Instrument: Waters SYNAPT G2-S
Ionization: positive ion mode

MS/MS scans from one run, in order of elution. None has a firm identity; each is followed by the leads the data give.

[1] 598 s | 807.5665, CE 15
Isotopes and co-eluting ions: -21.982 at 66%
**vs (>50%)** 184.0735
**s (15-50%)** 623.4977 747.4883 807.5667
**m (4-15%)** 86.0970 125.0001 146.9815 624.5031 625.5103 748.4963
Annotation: Likely the lipid PC 38:6 (C46H80NO8P, [M+H]+). What was isolated is the M+1 isotope of that ion.

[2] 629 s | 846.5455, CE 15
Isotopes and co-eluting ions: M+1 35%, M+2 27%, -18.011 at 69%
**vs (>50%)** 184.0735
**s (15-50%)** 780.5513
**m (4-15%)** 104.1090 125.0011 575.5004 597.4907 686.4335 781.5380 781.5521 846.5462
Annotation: Ion formula probably C44H81NO12P+.
Peak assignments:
  184.0735: C5H15NO4P+
  846.5462: C44H81NO12P+ precursor

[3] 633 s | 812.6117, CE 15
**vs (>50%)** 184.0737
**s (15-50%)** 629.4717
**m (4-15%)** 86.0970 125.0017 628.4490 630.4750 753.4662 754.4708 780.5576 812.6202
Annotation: Likely formula C46H86NO8P ([M+H]+, ion C46H87NO8P+). Likely class: Glycerophospholipids. The spectrum may be mixed.
Peak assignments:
  86.0970: C5H12N+
  184.0737: C5H15NO4P+
  812.6202: C46H87NO8P+ precursor

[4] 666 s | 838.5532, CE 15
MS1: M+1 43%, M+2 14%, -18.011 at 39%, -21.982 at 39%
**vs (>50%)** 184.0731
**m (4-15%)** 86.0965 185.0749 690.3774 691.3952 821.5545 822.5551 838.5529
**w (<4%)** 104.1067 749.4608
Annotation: Tentatively PC(MonoMe(11,3)/MonoMe(11,3)), CCCc1cc(C)c(CCCCCCCCCCC(=O)OCC(COP(=O)(O)OCC[N+](C)(C)C)OC(=O)CCCCCCCCCCc2oc(CCC)cc2C)o1 or a related isomer (C46H81NO10P, [M]+). Likely class: Glycerophospholipids.
Peak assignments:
  86.0965: C5H12N+
  184.0731: C5H15NO4P+
  838.5529: C46H81NO10P+ precursor

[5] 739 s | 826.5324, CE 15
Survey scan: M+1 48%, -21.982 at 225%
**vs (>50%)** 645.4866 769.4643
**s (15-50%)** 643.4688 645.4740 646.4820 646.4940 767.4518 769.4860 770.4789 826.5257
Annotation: Likely formula C46H78NO8P ([M+Na]+, ion C46H78NNaO8P+). Likely class: Glycerophospholipids. This scan alone may not settle the call.
Peak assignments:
  769.4643: C42H69NNaO8P+•

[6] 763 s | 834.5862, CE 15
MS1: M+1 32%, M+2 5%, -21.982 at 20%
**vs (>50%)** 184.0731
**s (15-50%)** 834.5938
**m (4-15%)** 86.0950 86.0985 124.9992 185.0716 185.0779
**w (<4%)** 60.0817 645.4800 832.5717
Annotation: Likely the lipid PC 40:7 (C48H82NO8P, [M+H]+). What was isolated is the M+2 isotope of that ion.
